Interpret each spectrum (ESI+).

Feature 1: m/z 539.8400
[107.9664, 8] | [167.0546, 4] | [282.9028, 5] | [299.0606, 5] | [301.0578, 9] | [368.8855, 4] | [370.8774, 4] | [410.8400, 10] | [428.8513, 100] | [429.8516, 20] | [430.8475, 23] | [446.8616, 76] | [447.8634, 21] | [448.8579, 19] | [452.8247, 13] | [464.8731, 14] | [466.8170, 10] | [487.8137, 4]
Reads as inorganic or metal-containing ion. Estimated probability 0.80. RT = 6.3 min

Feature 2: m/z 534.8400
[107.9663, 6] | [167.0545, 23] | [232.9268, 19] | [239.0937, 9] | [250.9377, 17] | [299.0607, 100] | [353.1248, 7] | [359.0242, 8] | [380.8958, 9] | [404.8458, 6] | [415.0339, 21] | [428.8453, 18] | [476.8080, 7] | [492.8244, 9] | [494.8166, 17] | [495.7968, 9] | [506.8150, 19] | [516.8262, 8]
Reads as inorganic or metal-containing ion. Estimated probability 0.80. RT = 6.6 min

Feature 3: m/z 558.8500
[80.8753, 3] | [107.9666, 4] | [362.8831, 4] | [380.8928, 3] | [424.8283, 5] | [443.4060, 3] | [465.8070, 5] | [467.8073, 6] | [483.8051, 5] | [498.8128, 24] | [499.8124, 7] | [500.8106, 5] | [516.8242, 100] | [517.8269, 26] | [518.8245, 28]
Reads as inorganic or metal-containing ion. Estimated probability 0.80. RT = 6.7 min

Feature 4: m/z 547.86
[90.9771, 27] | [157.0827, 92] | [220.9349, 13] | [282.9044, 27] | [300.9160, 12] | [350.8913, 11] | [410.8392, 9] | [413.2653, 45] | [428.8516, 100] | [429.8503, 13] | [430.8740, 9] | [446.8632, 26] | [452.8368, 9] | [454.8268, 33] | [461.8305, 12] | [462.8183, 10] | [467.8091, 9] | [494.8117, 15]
Reads as inorganic or metal-containing ion. Estimated probability 0.80. RT = 6.8 min

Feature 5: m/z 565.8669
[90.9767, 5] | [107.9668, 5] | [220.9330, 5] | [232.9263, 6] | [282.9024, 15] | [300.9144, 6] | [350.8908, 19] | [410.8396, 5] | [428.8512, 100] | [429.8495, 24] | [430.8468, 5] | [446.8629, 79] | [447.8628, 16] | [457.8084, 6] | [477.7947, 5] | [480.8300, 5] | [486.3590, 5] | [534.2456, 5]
Reads as inorganic or metal-containing ion. Estimated probability 0.80. RT = 6.9 min

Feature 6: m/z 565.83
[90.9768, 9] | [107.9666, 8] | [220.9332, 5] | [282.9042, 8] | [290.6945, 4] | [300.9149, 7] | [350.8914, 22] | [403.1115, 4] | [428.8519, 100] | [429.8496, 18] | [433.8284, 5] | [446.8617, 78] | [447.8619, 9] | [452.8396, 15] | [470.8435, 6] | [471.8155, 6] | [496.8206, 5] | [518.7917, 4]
Reads as inorganic or metal-containing ion. Estimated probability 0.80. RT = 7.0 min

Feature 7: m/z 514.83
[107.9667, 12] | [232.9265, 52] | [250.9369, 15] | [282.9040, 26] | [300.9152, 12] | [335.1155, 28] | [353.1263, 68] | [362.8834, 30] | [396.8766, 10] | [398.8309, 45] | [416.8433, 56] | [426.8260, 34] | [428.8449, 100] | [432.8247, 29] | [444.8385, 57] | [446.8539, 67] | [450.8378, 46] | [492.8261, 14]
Reads as inorganic or metal-containing ion. Estimated probability 0.80. RT = 7.0 min

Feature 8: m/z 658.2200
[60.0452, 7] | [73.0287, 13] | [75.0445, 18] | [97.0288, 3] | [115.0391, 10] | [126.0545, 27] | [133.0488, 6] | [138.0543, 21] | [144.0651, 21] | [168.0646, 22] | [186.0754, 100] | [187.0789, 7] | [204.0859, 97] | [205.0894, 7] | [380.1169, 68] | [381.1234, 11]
By mass alone: 115.0391 C5H7O3+, 75.0445 C3H7O2+, 73.0287 C3H5O2+, 60.0452 C2H6NO+. RT = 7.1 min

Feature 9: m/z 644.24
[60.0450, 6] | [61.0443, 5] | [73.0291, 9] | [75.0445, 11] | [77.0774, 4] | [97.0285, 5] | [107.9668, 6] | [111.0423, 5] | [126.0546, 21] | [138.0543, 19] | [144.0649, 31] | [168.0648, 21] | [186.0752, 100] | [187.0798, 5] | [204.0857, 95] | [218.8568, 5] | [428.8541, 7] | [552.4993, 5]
By mass alone: 97.0285 C5H5O2+, 75.0445 C3H7O2+, 73.0291 C3H5O2+, 60.0450 C2H6NO+. RT = 7.1 min

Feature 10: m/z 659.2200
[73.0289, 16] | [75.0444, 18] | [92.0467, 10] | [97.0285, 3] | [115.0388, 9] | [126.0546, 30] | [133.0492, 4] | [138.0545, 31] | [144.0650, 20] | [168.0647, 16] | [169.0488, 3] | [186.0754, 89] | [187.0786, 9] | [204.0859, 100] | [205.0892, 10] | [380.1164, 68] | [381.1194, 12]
By mass alone: 115.0388 C5H7O3+, 75.0444 C3H7O2+, 73.0289 C3H5O2+. RT = 7.2 min

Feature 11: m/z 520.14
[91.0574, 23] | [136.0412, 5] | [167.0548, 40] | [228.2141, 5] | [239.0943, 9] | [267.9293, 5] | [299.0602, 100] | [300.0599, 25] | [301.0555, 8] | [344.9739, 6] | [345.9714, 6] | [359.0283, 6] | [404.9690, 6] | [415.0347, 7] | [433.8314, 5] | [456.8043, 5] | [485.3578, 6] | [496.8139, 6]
Reads as siloxane background ion. Estimated probability 0.95. RT = 7.4 min

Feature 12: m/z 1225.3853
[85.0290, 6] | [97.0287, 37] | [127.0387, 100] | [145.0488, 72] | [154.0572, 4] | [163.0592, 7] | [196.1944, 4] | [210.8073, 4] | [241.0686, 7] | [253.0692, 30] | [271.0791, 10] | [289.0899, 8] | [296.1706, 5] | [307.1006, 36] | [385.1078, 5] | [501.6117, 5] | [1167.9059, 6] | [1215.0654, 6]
By mass alone: 97.0287 C5H5O2+, 85.0290 C4H5O2+. RT = 7.4 min

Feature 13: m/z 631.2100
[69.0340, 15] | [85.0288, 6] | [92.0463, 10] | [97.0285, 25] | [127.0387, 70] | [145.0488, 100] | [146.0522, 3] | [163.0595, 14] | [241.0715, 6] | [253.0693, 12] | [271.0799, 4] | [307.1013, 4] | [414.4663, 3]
By mass alone: 85.0288 C4H5O2+, 69.0340 C4H5O+. RT = 7.5 min

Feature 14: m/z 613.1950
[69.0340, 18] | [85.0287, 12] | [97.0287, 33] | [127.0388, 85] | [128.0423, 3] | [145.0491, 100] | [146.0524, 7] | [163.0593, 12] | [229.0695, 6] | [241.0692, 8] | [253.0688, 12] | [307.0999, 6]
By mass alone: 97.0287 C5H5O2+, 85.0287 C4H5O2+, 69.0340 C4H5O+. RT = 7.5 min

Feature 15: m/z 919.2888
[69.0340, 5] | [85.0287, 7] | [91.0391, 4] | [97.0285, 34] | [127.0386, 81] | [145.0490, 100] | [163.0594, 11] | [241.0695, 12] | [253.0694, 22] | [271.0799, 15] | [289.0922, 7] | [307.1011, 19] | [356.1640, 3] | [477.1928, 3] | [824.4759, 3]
By mass alone: 97.0285 C5H5O2+, 85.0287 C4H5O2+, 69.0340 C4H5O+. RT = 7.5 min

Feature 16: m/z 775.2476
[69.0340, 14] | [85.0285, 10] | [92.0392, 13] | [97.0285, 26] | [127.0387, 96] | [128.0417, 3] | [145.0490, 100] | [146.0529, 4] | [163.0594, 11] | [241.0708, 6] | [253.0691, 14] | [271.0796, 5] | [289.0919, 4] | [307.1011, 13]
By mass alone: 97.0285 C5H5O2+, 85.0285 C4H5O2+, 69.0340 C4H5O+. RT = 7.5 min

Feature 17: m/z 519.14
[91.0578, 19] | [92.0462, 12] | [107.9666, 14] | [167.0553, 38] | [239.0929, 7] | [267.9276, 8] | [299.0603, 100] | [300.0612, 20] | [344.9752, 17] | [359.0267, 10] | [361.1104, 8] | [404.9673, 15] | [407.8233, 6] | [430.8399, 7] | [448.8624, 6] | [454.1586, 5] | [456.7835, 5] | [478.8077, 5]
Reads as siloxane background ion. Estimated probability 0.95. RT = 7.6 min

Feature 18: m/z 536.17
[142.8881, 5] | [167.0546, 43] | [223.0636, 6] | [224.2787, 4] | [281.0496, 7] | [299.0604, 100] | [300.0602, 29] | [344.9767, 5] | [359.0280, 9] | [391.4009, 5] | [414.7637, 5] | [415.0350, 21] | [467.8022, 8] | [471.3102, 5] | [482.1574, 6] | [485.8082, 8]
Reads as siloxane background ion. Estimated probability 0.95. RT = 7.7 min

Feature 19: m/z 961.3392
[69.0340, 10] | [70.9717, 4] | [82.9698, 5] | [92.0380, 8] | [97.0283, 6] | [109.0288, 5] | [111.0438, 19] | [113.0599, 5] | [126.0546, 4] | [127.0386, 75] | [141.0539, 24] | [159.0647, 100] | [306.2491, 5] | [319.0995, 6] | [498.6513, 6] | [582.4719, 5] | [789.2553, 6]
By mass alone: 113.0599 C6H9O2+, 69.0340 C4H5O+. RT = 8.0 min

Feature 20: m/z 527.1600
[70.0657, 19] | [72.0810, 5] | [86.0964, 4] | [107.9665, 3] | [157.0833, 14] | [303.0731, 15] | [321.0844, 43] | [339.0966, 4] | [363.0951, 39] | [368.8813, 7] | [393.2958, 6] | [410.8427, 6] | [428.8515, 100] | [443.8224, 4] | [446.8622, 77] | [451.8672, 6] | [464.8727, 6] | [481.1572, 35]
By mass alone: 70.0657 C4H8N+. RT = 8.0 min

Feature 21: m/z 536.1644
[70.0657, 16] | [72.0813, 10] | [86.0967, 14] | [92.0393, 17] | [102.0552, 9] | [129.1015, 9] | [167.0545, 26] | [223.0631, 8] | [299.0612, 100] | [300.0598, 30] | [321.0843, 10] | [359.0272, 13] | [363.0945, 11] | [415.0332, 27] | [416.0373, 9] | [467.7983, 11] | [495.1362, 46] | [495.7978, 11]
Reads as siloxane background ion. This scan alone may not settle the call. Estimated probability 0.93. RT = 8.0 min

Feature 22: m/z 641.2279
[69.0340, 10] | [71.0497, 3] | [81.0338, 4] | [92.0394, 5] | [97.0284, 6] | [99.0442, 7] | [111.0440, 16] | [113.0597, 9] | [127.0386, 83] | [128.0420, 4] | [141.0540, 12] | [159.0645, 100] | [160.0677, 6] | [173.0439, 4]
By mass alone: 99.0442 C5H7O2+, 69.0340 C4H5O+. RT = 8.1 min

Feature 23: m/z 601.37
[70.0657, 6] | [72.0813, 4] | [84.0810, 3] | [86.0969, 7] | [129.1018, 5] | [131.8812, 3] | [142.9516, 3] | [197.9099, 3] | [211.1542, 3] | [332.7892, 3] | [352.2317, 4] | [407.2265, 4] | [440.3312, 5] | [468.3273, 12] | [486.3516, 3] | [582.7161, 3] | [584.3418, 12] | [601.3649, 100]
By mass alone: 86.0969 C5H12N+, 84.0810 C5H10N+, 72.0813 C4H10N+, 70.0657 C4H8N+. RT = 8.1 min

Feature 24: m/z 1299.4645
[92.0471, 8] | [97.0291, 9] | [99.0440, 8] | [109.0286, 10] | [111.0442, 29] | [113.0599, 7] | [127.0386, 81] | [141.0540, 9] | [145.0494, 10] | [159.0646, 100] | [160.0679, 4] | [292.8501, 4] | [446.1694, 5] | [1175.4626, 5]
By mass alone: 113.0599 C6H9O2+, 111.0442 C6H7O2+, 109.0286 C6H5O2+, 97.0291 C5H5O2+. RT = 8.1 min

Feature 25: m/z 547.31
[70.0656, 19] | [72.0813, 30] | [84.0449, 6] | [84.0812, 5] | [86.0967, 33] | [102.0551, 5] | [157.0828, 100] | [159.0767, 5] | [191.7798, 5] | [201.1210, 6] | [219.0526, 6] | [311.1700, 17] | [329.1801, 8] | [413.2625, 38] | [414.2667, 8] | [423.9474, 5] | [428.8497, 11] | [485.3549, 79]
By mass alone: 159.0767 C6H11N2O3+, 102.0551 C4H8NO2+, 86.0967 C5H12N+, 84.0812 C5H10N+, 84.0449 C4H6NO+, 72.0813 C4H10N+, 70.0656 C4H8N+. RT = 8.2 min

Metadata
Organism or sample type: Nostoc punctiforme
MS platform: Q Exactive
Preparation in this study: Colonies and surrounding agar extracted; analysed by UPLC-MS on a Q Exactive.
Extract: agar surrounding colonies
Genotype: wild type
Strain: ATCC 29133 (PCC 73102)
Study: Nostoc punctiforme ATCC 29133
